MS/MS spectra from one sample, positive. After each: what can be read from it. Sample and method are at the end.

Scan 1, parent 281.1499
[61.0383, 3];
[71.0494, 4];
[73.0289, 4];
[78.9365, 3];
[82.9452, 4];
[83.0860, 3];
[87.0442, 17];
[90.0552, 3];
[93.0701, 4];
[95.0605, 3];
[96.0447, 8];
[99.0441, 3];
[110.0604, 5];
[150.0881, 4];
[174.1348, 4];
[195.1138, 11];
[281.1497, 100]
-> Best ion formula, uncertain: C14H21N2O4+. This scan alone may not settle the call. It comes off at 97 s.
Fragment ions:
- 71.0494 C4H7O+
- 73.0289 C3H5O2+
- 83.0860 C6H11+
- 87.0442 C4H7O2+
- 90.0552 C3H8NO2+
- 93.0701 C7H9+
- 95.0605 C5H7N2+
- 96.0447 C5H6NO+
- 99.0441 C5H7O2+
- 110.0604 C6H8NO+
- 195.1138 C10H15N2O2+ (C4H6O2 lost)
- 281.1497 C14H21N2O4+ precursor

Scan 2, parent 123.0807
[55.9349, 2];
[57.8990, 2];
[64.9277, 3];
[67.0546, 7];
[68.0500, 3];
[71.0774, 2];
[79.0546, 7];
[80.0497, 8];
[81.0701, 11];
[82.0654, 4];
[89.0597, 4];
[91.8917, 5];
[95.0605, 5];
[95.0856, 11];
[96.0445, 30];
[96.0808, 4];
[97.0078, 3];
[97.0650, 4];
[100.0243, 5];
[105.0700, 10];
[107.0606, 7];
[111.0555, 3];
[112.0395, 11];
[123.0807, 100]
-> The ion is C8H11O+. It comes off at 97 s.

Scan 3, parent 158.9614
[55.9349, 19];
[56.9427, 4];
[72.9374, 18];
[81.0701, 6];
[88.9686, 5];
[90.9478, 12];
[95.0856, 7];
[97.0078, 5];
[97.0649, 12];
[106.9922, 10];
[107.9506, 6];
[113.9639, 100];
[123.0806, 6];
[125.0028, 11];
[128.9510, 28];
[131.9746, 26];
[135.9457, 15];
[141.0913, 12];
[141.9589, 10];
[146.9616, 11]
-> Likely inorganic or metal-containing ion. It comes off at 98 s.

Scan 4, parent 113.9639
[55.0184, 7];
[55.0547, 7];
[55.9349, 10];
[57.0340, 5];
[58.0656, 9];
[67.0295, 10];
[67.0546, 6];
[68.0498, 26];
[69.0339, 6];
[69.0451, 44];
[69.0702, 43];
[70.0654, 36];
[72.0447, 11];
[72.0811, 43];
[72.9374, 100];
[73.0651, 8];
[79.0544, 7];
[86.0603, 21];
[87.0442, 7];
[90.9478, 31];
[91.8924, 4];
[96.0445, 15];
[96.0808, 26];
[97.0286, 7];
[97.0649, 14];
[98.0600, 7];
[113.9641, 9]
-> Probably not a sample metabolite as such: iron adduct ion, FeC2H4NO+. It comes off at 98 s.

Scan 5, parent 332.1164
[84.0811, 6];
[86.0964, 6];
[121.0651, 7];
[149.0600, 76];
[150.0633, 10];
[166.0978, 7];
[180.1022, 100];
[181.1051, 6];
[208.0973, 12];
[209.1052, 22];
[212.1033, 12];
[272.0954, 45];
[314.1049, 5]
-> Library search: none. Formula candidates: C16H19N3O3P+, score 0.11. Neutral losses: C2H4O2 to 272.0954. Low-mass fragments fit 166.0978 C8H12N3O+, 121.0651 C8H9O+, 86.0964 C5H12N+, 84.0811 C5H10N+. It comes off at 98 s.

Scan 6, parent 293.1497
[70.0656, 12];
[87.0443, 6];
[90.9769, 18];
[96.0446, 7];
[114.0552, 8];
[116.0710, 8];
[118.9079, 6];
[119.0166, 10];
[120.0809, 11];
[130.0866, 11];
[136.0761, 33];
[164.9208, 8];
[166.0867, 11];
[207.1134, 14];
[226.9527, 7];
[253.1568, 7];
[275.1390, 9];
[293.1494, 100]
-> C15H21N2O4+; most likely C15H20N2O4 as [M+H]+. No structure assigned. It comes off at 98 s.
Ranked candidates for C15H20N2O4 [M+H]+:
- COC(=O)C1CCCN1C(=O)C(N)Cc1ccc(O)cc1 (in silico), p=7%
- NC(Cc1ccc(O)cc1)C(=O)N1CCCC1CC(=O)O, p=3%
- none of these, p=90%
Fragment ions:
- 70.0656 C4H8N+
- 87.0443 C4H7O2+
- 96.0446 C5H6NO+
- 114.0552 C5H8NO2+
- 116.0710 C5H10NO2+
- 120.0809 C8H10N+
- 130.0866 C6H12NO2+
- 136.0761 C8H10NO+
- 166.0867 C9H12NO2+
- 207.1134 C11H15N2O2+ (C4H6O2 lost)
- 275.1390 C15H19N2O3+ (H2O lost)
- 293.1494 C15H21N2O4+ precursor

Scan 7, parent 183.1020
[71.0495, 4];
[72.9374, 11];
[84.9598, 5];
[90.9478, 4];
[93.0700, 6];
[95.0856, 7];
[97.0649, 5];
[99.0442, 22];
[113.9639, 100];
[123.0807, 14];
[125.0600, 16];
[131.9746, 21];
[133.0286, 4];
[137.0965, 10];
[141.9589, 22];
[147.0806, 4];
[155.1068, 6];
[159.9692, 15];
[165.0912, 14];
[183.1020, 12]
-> C10H15O3+; most likely C10H14O3 as [M+H]+. No structure assigned. Much of the strong signal is not assigned to this ion. It comes off at 99 s.

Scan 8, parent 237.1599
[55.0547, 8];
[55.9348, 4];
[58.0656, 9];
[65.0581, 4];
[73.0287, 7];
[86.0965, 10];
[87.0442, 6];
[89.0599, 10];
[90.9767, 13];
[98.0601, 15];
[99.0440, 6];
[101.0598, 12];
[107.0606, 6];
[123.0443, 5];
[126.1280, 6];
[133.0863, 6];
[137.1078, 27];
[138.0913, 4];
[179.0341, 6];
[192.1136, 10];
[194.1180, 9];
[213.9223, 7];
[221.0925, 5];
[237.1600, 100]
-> Best ion formula, uncertain: C13H21N2O2+. It comes off at 100 s.
Fragment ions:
- 55.0547 C4H7+
- 58.0656 C3H8N+
- 73.0287 C3H5O2+
- 86.0965 C5H12N+
- 87.0442 C4H7O2+
- 98.0601 C5H8NO+
- 99.0440 C5H7O2+
- 101.0598 C5H9O2+
- 107.0606 C6H7N2+
- 123.0443 C7H7O2+
- 126.1280 C8H16N+
- 137.1078 C8H13N2+
- 138.0913 C8H12NO+ (C5H9NO lost)
- 194.1180 C11H16NO2+ (C2H5N lost)
- 237.1600 C13H21N2O2+ precursor

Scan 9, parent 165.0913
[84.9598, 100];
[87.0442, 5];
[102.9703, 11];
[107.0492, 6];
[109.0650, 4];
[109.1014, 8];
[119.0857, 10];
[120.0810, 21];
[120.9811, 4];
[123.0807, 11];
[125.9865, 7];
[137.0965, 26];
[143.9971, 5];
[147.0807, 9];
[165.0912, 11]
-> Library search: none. No confident formula. Neutral losses: CO to 137.0965, C2H2O to 123.0807. Low-mass fragments fit 137.0965 C9H13O+, 123.0807 C8H11O+, 120.0810 C8H10N+, 119.0857 C9H11+, 109.1014 C8H13+, 107.0492 C7H7O+. It comes off at 102 s.

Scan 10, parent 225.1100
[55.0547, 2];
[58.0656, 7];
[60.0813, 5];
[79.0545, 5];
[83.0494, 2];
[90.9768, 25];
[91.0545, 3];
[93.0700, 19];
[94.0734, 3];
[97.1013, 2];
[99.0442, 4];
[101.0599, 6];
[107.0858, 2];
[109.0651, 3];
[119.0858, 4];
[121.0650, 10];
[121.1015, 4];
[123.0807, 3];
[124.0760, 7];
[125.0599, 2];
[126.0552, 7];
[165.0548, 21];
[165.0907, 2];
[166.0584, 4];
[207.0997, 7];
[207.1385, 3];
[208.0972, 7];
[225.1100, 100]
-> C10H18NaO4+; most likely C10H18O4 as [M+Na]+. No structure assigned. It comes off at 102 s.

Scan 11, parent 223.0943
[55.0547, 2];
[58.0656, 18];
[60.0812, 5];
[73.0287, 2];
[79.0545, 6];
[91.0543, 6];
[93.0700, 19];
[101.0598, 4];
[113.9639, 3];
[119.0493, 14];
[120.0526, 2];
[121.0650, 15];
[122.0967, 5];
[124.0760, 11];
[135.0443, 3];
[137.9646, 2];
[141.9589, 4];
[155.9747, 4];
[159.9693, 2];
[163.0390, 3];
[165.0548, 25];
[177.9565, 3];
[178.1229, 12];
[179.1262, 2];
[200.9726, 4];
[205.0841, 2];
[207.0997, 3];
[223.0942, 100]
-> C10H16NaO4+; most likely C10H16O4 as [M+Na]+. No structure assigned. It comes off at 103 s.

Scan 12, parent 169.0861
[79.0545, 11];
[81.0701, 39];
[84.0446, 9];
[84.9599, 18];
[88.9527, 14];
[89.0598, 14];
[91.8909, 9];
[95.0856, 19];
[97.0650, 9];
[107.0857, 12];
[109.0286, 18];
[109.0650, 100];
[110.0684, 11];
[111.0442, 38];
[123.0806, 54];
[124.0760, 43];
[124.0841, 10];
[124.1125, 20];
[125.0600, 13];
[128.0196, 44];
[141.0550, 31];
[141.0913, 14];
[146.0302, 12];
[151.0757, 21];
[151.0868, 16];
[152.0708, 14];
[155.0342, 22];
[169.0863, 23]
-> C9H13O3+; most likely C9H12O3 as [M+H]+. No structure assigned. It comes off at 104 s.
Fragment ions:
- 79.0545 C6H7+ (C3H6O3 lost)
- 81.0701 C6H9+ (C3H4O3 lost)
- 89.0598 C4H9O2+ (C5H4O lost)
- 95.0856 C7H11+ (C2H2O3 lost)
- 97.0650 C6H9O+ (C3H4O2 lost)
- 107.0857 C8H11+ (CH2O3 lost)
- 109.0286 C6H5O2+ (C3H8O lost)
- 109.0650 C7H9O+ (C2H4O2 lost)
- 111.0442 C6H7O2+ (C3H6O lost)
- 123.0806 C8H11O+ (CH2O2 lost)
- 125.0600 C7H9O2+ (C2H4O lost)
- 141.0550 C7H9O3+ (C2H4 lost)
- 141.0913 C8H13O2+ (CO lost)
- 151.0757 C9H11O2+ (H2O lost)
- 169.0863 C9H13O3+ precursor

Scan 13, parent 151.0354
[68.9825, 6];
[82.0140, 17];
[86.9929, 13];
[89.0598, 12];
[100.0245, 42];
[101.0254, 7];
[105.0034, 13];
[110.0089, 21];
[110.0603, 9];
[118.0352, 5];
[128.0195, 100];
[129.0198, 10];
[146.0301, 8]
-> Probably not a sample metabolite as such: magnesium adduct ion, MgC5H7N2O2+. It comes off at 104 s.

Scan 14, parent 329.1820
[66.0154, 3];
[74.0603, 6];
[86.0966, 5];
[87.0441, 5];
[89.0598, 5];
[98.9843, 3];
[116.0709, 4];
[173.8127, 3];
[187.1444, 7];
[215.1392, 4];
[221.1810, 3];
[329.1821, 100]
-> Best ion formula, uncertain: C14H25N4O5+. This scan alone may not settle the call. It comes off at 104 s.
Ranked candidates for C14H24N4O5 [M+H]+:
- CC(N)C(=O)NC(C)C(=O)NC(C)C(=O)N1CCCC1C(=O)O, p=22%
- Asn-Val-Pro, CC(C)C(NC(=O)C(N)CC(N)=O)C(=O)N1CCCC1C(=O)O, p=5%
- none of these, p=73%
Fragment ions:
- 74.0603 C3H8NO+
- 86.0966 C5H12N+
- 87.0441 C4H7O2+
- 89.0598 C4H9O2+
- 116.0709 C5H10NO2+
- 187.1444 C9H19N2O2+
- 215.1392 C10H19N2O3+
- 329.1821 C14H25N4O5+ precursor

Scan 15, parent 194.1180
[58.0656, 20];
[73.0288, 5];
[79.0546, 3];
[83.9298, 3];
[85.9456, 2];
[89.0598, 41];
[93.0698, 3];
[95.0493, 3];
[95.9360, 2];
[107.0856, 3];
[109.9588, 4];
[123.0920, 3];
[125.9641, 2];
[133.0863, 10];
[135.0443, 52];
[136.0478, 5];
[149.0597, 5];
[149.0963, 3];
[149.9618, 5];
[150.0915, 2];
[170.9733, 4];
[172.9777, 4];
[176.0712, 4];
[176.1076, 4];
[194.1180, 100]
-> Best ion formula, uncertain: C11H16NO2+. It comes off at 107 s.
Ranked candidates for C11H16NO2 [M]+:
- (3-carboxyphenyl)methyl-trimethylazanium, C[N+](C)(C)Cc1cccc(C(=O)O)c1, p=30%
- (4-carboxyphenyl)methyl-trimethylazanium, C[N+](C)(C)Cc1ccc(C(=O)O)cc1, p=5%
- none of these, p=65%
Fragment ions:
- 58.0656 C3H8N+
- 73.0288 C3H5O2+
- 79.0546 C6H7+
- 93.0698 C7H9+
- 95.0493 C6H7O+ (C5H9NO lost)
- 107.0856 C8H11+ (C3H5NO2 lost)
- 135.0443 C8H7O2+ (C3H9N lost)
- 149.0597 C9H9O2+ (C2H7N lost)
- 149.0963 C10H13O+ (CH3NO lost)
- 150.0915 C9H12NO+ (C2H4O lost)
- 176.1076 C11H14NO+ (H2O lost)
- 194.1180 C11H16NO2+ precursor

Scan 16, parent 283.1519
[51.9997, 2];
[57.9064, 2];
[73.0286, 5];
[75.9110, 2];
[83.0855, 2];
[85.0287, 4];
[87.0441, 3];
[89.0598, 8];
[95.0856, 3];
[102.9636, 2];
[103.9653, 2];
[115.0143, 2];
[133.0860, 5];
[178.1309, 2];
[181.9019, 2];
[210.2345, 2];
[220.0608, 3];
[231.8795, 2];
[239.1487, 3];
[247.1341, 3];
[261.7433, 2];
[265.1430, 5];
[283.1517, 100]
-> Best ion formula, uncertain: C13H24NaO5+. Another ion of the same compound would help confirm this. It comes off at 108 s.

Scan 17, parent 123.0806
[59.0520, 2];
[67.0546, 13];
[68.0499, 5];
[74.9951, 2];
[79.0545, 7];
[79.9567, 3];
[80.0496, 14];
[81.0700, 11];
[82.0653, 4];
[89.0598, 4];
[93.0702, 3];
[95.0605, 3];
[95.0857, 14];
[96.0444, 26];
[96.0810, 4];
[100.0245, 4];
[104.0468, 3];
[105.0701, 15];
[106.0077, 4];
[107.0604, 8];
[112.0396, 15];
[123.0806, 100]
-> C8H11O+; most likely C8H10O as [M+H]+. No structure assigned. It comes off at 108 s.

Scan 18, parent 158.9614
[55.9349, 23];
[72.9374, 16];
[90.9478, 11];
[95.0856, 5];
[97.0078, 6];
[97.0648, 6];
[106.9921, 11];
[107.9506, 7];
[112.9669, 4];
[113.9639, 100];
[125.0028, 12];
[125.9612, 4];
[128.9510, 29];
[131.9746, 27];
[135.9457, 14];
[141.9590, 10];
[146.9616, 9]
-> Likely inorganic or metal-containing ion. It comes off at 109 s.

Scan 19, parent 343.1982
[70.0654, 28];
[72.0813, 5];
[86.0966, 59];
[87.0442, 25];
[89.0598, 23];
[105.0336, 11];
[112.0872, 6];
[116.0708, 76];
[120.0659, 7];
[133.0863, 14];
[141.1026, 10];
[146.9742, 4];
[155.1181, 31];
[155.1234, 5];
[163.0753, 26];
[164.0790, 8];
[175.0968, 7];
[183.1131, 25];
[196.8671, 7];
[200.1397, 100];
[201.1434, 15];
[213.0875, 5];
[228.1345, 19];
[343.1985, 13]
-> Tentatively Asn-Leu-Pro, CC(C)CC(NC(=O)C(N)CC(N)=O)C(=O)N1CCCC1C(=O)O or a related isomer (C15H26N4O5, [M+H]+). Class: Carboxylic acids and derivatives. It comes off at 111 s.
Ranked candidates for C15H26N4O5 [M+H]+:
- Asn-Ile-Pro, CCC(C)C(NC(=O)C(N)CC(N)=O)C(=O)N1CCCC1C(=O)O, p=27%
- Asn-Leu-Pro, CC(C)CC(NC(=O)C(N)CC(N)=O)C(=O)N1CCCC1C(=O)O, p=9%
- none of these, p=64%
Fragment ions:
- 70.0654 C4H8N+
- 72.0813 C4H10N+
- 86.0966 C5H12N+
- 87.0442 C4H7O2+
- 89.0598 C4H9O2+
- 105.0336 C7H5O+
- 112.0872 C5H10N3+
- 116.0708 C5H10NO2+
- 120.0659 C4H10NO3+
- 133.0863 C6H13O3+
- 141.1026 C7H13N2O+
- 155.1181 C8H15N2O+
- 163.0753 C10H11O2+
- 175.0968 C8H15O4+
- 183.1131 C9H15N2O2+
- 200.1397 C9H18N3O2+
- 213.0875 C9H13N2O4+
- 228.1345 C10H18N3O3+
- 343.1985 C15H27N4O5+ precursor

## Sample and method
Organism: Homo sapiens
MS platform: Q Exactive
Study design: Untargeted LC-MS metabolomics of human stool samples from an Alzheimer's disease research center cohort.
Sample metadata: material: stool
Project: U19 Stanford ADRC Samples
